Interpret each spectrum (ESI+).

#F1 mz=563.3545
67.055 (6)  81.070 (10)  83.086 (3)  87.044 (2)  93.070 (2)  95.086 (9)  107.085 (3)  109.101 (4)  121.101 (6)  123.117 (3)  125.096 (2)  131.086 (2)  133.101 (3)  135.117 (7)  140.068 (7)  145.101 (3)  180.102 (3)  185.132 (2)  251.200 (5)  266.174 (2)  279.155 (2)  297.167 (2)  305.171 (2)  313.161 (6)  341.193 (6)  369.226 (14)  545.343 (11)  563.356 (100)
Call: Best ion formula, uncertain: C30H52NaO8+. Elutes at 5.7 min.
Peak assignments: m/z 67.055 C5H7+; m/z 81.070 C6H9+; m/z 83.086 C6H11+; m/z 87.044 C4H7O2+; m/z 93.070 C7H9+; m/z 95.086 C7H11+; m/z 107.085 C8H11+; m/z 109.101 C8H13+; m/z 121.101 C9H13+; m/z 123.117 C9H15+; m/z 125.096 C8H13O+; m/z 131.086 C10H11+; m/z 133.101 C10H13+; m/z 135.117 C10H15+; m/z 145.101 C11H13+; m/z 185.132 C14H17+; m/z 251.200 C16H27O2+; m/z 279.155 C14H24NaO4+; m/z 297.167 C14H26NaO5+; m/z 305.171 C16H26NaO4+; m/z 313.161 C14H26NaO6+; m/z 341.193 C16H30NaO6+; m/z 545.343 C30H50NaO7+; m/z 563.356 C30H52NaO8+ (precursor)

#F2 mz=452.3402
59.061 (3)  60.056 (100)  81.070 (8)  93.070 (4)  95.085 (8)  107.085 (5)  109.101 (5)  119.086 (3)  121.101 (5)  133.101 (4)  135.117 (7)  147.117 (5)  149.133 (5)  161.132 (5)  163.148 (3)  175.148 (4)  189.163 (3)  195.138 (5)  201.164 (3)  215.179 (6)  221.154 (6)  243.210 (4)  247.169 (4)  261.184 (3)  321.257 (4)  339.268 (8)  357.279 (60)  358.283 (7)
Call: Fragments with one fitting formula: 161.132 C12H17+, 135.117 C10H15+, 95.085 C7H11+, 81.070 C6H9+. Elutes at 5.7 min.

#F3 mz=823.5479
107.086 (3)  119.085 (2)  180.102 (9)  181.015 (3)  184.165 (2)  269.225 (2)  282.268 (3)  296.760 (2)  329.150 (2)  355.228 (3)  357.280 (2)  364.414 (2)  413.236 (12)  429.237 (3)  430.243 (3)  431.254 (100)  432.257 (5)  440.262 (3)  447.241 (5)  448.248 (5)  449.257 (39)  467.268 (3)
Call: Best ion formula, uncertain: C48H80KO8+. This ion alone may not settle the call. Elutes at 5.7 min.
Peak assignments: m/z 431.254 C24H40KO4+

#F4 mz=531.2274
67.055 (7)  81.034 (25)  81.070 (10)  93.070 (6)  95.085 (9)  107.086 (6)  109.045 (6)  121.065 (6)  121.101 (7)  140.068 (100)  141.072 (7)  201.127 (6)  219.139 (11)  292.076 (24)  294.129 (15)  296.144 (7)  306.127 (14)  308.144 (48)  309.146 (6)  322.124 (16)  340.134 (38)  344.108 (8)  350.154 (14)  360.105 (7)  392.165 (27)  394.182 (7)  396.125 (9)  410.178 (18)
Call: Fragments with one fitting formula: 121.101 C9H13+, 121.065 C8H9O+, 107.086 C8H11+, 95.085 C7H11+, 93.070 C7H9+, 81.070 C6H9+, 67.055 C5H7+. Tentative formulas, best first: C32H32N2NaO4+ 0.28. Elutes at 5.8 min.

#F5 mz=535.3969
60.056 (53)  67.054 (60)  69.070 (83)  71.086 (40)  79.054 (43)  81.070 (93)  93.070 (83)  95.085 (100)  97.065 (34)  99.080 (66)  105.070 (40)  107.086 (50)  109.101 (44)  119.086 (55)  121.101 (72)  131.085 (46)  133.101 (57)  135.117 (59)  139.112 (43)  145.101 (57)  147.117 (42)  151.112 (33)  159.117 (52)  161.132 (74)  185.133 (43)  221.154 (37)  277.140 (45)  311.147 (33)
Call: Likely formula C32H54O6 ([M+H]+, ion C32H55O6+). Elutes at 5.8 min.
Peak assignments: m/z 67.054 C5H7+; m/z 69.070 C5H9+; m/z 71.086 C5H11+; m/z 79.054 C6H7+; m/z 81.070 C6H9+; m/z 93.070 C7H9+; m/z 95.085 C7H11+; m/z 97.065 C6H9O+; m/z 99.080 C6H11O+; m/z 105.070 C8H9+; m/z 107.086 C8H11+; m/z 109.101 C8H13+; m/z 119.086 C9H11+; m/z 121.101 C9H13+; m/z 131.085 C10H11+; m/z 133.101 C10H13+; m/z 135.117 C10H15+; m/z 139.112 C9H15O+; m/z 145.101 C11H13+; m/z 147.117 C11H15+; m/z 151.112 C10H15O+; m/z 159.117 C12H15+; m/z 161.132 C12H17+; m/z 185.133 C14H17+; m/z 221.154 C14H21O2+; m/z 311.147 C16H23O6+
Chance of each structure for C32H54O6 [M+H]+: C=CC=CC(C)C1OC(=O)CCC=CC(C)C(O)CC(O)C=CC(C)C(O)C(C)CC(C)CCC(O)C1C (0.21); C=CC=CC(C)C(O)C(C)C1CCC(C)CC(C)C(O)C(C)C=CC(O)CC(O)C(C)C=CCCC(=O)O1 (0.03); something else (0.76)

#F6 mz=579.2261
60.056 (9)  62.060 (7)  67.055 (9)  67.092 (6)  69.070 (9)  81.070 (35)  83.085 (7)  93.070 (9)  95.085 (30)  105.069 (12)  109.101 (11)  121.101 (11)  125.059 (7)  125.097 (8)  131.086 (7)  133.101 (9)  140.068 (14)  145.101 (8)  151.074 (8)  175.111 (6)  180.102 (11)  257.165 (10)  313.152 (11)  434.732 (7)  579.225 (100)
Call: Fragments with one fitting formula: 145.101 C11H13+, 133.101 C10H13+, 131.086 C10H11+, 125.097 C8H13O+, 121.101 C9H13+, 109.101 C8H13+, 105.069 C8H9+, 95.085 C7H11+, 93.070 C7H9+, 83.085 C6H11+, 81.070 C6H9+, 69.070 C5H9+, 67.055 C5H7+, 62.060 C2H8NO+. Elutes at 5.8 min.

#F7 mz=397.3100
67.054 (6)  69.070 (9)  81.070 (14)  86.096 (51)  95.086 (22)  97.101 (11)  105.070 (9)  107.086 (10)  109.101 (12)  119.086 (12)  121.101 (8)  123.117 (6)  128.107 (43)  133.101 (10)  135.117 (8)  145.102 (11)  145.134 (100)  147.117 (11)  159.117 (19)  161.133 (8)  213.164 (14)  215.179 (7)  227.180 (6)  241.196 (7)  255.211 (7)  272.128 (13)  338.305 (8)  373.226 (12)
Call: Fragments with one fitting formula: 161.133 C12H17+, 159.117 C12H15+, 147.117 C11H15+, 145.102 C11H13+, 135.117 C10H15+, 133.101 C10H13+, 123.117 C9H15+, 121.101 C9H13+, 119.086 C9H11+, 109.101 C8H13+, 107.086 C8H11+, 105.070 C8H9+, 97.101 C7H13+, 95.086 C7H11+, 86.096 C5H12N+, 81.070 C6H9+, 69.070 C5H9+, 67.054 C5H7+. Possible markers: 86.096 (leucine or isoleucine immonium). Elutes at 5.8 min.

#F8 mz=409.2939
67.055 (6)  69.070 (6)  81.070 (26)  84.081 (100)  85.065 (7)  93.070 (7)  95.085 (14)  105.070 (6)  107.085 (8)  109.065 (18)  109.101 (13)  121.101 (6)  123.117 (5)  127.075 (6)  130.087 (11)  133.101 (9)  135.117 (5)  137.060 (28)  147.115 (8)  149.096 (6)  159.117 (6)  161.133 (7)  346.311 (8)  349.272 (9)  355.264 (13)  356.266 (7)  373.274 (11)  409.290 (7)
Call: Losses from the precursor: 2 H2O to 373.274, 3 H2O to 355.264. Fragments with one fitting formula: 161.133 C12H17+, 159.117 C12H15+, 149.096 C10H13O+, 135.117 C10H15+, 133.101 C10H13+, 130.087 C6H12NO2+, 123.117 C9H15+, 121.101 C9H13+, 109.101 C8H13+, 107.085 C8H11+, 105.070 C8H9+, 95.085 C7H11+, 93.070 C7H9+, 85.065 C5H9O+, 84.081 C5H10N+, 81.070 C6H9+, 69.070 C5H9+, 67.055 C5H7+. Possible markers: 84.081 (lysine or pipecolate immonium). Elutes at 5.9 min.

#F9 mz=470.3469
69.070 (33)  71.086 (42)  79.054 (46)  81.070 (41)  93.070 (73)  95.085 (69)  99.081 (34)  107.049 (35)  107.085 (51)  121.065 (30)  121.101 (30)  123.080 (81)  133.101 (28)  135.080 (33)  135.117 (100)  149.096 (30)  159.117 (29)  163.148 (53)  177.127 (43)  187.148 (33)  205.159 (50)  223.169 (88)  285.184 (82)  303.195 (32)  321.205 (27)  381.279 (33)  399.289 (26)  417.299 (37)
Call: Best ion formula, uncertain: C26H48NO6+. This ion alone may not settle the call. Elutes at 5.9 min.
Peak assignments: m/z 69.070 C5H9+; m/z 71.086 C5H11+; m/z 79.054 C6H7+; m/z 81.070 C6H9+; m/z 93.070 C7H9+; m/z 95.085 C7H11+; m/z 99.081 C6H11O+; m/z 107.049 C7H7O+; m/z 107.085 C8H11+; m/z 121.065 C8H9O+; m/z 121.101 C9H13+; m/z 123.080 C8H11O+; m/z 133.101 C10H13+; m/z 135.080 C9H11O+; m/z 135.117 C10H15+; m/z 149.096 C10H13O+; m/z 159.117 C12H15+; m/z 163.148 C12H19+; m/z 177.127 C12H17O+; m/z 187.148 C14H19+; m/z 205.159 C14H21O+; m/z 223.169 C14H23O2+; m/z 381.279 C26H37O2+; m/z 399.289 C26H39O3+; m/z 417.299 C26H41O4+

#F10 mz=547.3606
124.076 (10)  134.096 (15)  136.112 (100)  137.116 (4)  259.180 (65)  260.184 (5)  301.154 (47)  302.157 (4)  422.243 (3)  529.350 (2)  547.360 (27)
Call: Best ion formula, uncertain: C30H52NaO7+. This ion alone may not settle the call. Much of the strong signal is not assigned to this ion. Elutes at 5.9 min.

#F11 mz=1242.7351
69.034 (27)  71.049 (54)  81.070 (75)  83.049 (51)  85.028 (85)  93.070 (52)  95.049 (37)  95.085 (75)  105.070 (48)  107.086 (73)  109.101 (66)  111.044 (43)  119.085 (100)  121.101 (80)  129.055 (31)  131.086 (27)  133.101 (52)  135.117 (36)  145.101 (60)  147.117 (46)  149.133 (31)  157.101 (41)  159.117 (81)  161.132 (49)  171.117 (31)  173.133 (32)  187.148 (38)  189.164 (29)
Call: Best ion formula, uncertain: C64H108NO22+. Elutes at 5.9 min.
Peak assignments: m/z 69.034 C4H5O+; m/z 71.049 C4H7O+; m/z 81.070 C6H9+; m/z 83.049 C5H7O+; m/z 85.028 C4H5O2+; m/z 93.070 C7H9+; m/z 95.049 C6H7O+; m/z 95.085 C7H11+; m/z 105.070 C8H9+; m/z 107.086 C8H11+; m/z 109.101 C8H13+; m/z 111.044 C6H7O2+; m/z 119.085 C9H11+; m/z 121.101 C9H13+; m/z 129.055 C6H9O3+; m/z 131.086 C10H11+; m/z 133.101 C10H13+; m/z 135.117 C10H15+; m/z 145.101 C11H13+; m/z 147.117 C11H15+; m/z 149.133 C11H17+; m/z 157.101 C12H13+; m/z 159.117 C12H15+; m/z 161.132 C12H17+; m/z 171.117 C13H15+; m/z 173.133 C13H17+; m/z 187.148 C14H19+; m/z 189.164 C14H21+

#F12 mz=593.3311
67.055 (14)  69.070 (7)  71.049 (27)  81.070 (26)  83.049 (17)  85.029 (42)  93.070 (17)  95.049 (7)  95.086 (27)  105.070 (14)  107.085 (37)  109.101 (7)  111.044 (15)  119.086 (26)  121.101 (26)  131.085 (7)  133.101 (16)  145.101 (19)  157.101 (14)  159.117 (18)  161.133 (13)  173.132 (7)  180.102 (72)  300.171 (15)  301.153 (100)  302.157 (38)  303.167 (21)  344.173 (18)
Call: Best ion formula, uncertain: C32H49O10+. Elutes at 5.9 min.
Peak assignments: m/z 67.055 C5H7+; m/z 69.070 C5H9+; m/z 71.049 C4H7O+; m/z 81.070 C6H9+; m/z 83.049 C5H7O+; m/z 85.029 C4H5O2+; m/z 93.070 C7H9+; m/z 95.049 C6H7O+; m/z 95.086 C7H11+; m/z 105.070 C8H9+; m/z 107.085 C8H11+; m/z 109.101 C8H13+; m/z 111.044 C6H7O2+; m/z 119.086 C9H11+; m/z 121.101 C9H13+; m/z 131.085 C10H11+; m/z 133.101 C10H13+; m/z 145.101 C11H13+; m/z 157.101 C12H13+; m/z 159.117 C12H15+; m/z 161.133 C12H17+; m/z 173.132 C13H17+; m/z 300.171 C19H24O3+•

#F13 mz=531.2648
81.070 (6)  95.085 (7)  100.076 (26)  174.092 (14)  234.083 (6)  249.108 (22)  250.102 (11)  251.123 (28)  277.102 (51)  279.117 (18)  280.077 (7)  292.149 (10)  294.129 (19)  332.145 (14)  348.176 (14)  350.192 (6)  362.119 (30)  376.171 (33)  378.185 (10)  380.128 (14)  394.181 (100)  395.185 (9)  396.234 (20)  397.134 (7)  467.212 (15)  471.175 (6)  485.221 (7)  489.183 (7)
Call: Fragments with one fitting formula: 95.085 C7H11+, 81.070 C6H9+. Elutes at 5.9 min.

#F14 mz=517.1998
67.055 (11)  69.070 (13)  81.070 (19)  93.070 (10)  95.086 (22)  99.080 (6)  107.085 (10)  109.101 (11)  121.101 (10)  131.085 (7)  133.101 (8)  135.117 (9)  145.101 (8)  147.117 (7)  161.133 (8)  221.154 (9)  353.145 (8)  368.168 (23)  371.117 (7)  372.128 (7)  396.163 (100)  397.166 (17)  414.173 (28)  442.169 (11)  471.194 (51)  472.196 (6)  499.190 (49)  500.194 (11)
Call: Losses from the precursor: H2O to 499.190, CH2O2 to 471.194, C2H5NO2 to 442.169. Tentative formulas, best first: C26H33N2O7S+ 0.52. If right, neutral C26H32N2O7S, [M+H]+. Assuming C26H33N2O7S+: fragments: 499.190 C26H31N2O6S+, 471.194 C25H31N2O5S+, 442.169 C24H28NO5S+, 414.173 C23H28NO4S+, 396.163 C23H26NO3S+, 372.128 C20H22NO4S+, 371.117 C17H23O7S+, 221.154 C14H21O2+, 161.133 C12H17+, 147.117 C11H15+, 145.101 C11H13+, 135.117 C10H15+, 133.101 C10H13+, 131.085 C10H11+, 121.101 C9H13+, 109.101 C8H13+, 107.085 C8H11+, 99.080 C6H11O+, 95.086 C7H11+, 93.070 C7H9+, 81.070 C6H9+, 69.070 C5H9+, 67.055 C5H7+. Elutes at 5.9 min.

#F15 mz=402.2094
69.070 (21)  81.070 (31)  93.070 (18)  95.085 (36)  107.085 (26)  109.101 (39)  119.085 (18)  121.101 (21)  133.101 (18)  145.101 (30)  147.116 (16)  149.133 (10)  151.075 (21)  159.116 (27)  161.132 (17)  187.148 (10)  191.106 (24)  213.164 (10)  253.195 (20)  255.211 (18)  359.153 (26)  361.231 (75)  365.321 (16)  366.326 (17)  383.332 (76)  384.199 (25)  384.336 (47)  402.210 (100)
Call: Losses from the precursor: H2O to 384.199. Fragments with one fitting formula: 161.132 C12H17+, 159.116 C12H15+, 149.133 C11H17+, 147.116 C11H15+, 145.101 C11H13+, 133.101 C10H13+, 121.101 C9H13+, 119.085 C9H11+, 109.101 C8H13+, 107.085 C8H11+, 95.085 C7H11+, 93.070 C7H9+, 81.070 C6H9+, 69.070 C5H9+. Elutes at 5.9 min.

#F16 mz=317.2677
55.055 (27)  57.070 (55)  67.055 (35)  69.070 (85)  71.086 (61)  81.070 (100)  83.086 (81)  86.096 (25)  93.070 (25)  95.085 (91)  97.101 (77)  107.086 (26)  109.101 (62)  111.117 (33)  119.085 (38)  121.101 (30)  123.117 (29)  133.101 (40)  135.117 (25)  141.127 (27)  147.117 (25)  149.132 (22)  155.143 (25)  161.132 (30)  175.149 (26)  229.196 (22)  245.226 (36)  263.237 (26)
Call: Losses from the precursor: 3 H2O to 263.237. Fragments with one fitting formula: 111.117 C8H15+, 109.101 C8H13+, 107.086 C8H11+, 97.101 C7H13+, 95.085 C7H11+, 93.070 C7H9+, 86.096 C5H12N+, 83.086 C6H11+, 81.070 C6H9+, 71.086 C5H11+, 69.070 C5H9+, 67.055 C5H7+, 57.070 C4H9+, 55.055 C4H7+. Possible markers: 86.096 (leucine or isoleucine immonium). Elutes at 5.9 min.

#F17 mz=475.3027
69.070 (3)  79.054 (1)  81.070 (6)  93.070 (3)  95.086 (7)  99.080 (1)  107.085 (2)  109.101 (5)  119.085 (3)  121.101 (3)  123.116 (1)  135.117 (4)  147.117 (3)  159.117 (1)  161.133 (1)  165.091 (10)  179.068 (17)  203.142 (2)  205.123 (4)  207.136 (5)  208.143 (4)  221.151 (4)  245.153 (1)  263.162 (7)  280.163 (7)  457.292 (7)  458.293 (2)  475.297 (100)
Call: Losses from the precursor: H2O to 457.292. Tentative formulas, best first: C26H44NaO6+ 0.78. If right, neutral C26H44O6, [M+Na]+. Assuming C26H44NaO6+: assigned ions: 457.292 C26H42NaO5+, 263.162 C14H24NaO3+, 245.153 C16H21O2+, 221.151 C12H22NaO2+, 207.136 C11H20NaO2+, 205.123 C13H17O2+, 203.142 C14H19O+, 179.068 C8H12NaO3+, 165.091 C10H13O2+, 161.133 C12H17+, 159.117 C12H15+, 147.117 C11H15+, 135.117 C10H15+, 123.116 C9H15+, 121.101 C9H13+, 119.085 C9H11+, 109.101 C8H13+, 107.085 C8H11+, 99.080 C6H11O+, 95.086 C7H11+, 93.070 C7H9+, 81.070 C6H9+, 79.054 C6H7+, 69.070 C5H9+. Elutes at 6.0 min.

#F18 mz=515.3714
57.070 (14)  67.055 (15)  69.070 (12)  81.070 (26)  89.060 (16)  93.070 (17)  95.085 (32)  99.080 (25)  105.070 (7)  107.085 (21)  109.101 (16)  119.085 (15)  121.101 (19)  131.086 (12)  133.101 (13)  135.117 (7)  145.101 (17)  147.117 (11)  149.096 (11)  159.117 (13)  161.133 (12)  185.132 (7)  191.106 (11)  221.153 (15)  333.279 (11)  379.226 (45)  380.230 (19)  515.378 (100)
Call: Tentative formulas, best first: C32H51O5+ 0.85. Assuming C32H51O5+: assigned ions: 333.279 C22H37O2+, 221.153 C14H21O2+, 191.106 C12H15O2+, 185.132 C14H17+, 161.133 C12H17+, 159.117 C12H15+, 149.096 C10H13O+, 147.117 C11H15+, 145.101 C11H13+, 135.117 C10H15+, 133.101 C10H13+, 131.086 C10H11+, 121.101 C9H13+, 119.085 C9H11+, 109.101 C8H13+, 107.085 C8H11+, 105.070 C8H9+, 99.080 C6H11O+, 95.085 C7H11+, 93.070 C7H9+, 81.070 C6H9+, 69.070 C5H9+, 67.055 C5H7+, 57.070 C4H9+. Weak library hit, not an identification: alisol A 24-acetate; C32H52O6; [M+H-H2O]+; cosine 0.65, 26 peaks. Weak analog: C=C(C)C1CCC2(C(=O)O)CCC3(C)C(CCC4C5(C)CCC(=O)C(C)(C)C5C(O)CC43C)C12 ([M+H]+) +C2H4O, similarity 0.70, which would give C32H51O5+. Elutes at 6.0 min.

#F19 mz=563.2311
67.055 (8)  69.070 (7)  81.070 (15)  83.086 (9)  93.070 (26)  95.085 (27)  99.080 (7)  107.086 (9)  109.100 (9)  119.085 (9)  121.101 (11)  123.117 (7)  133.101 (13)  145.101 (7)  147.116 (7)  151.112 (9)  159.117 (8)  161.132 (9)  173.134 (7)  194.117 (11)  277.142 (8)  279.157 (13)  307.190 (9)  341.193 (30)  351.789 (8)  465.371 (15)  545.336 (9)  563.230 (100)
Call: Fragments with one fitting formula: 161.132 C12H17+, 159.117 C12H15+, 151.112 C10H15O+, 147.116 C11H15+, 145.101 C11H13+, 133.101 C10H13+, 123.117 C9H15+, 121.101 C9H13+, 119.085 C9H11+, 109.100 C8H13+, 107.086 C8H11+, 95.085 C7H11+, 93.070 C7H9+, 83.086 C6H11+, 81.070 C6H9+, 69.070 C5H9+, 67.055 C5H7+. Elutes at 6.0 min.

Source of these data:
Sample origin: Homo sapiens
MS platform: Q Exactive
Method: C18 RP UHPLC positive, Q Exactive
Material: stool
Treatment: stored dry (no buffer)
Study: Neurogerm Core buffer-stored samples.
MassIVE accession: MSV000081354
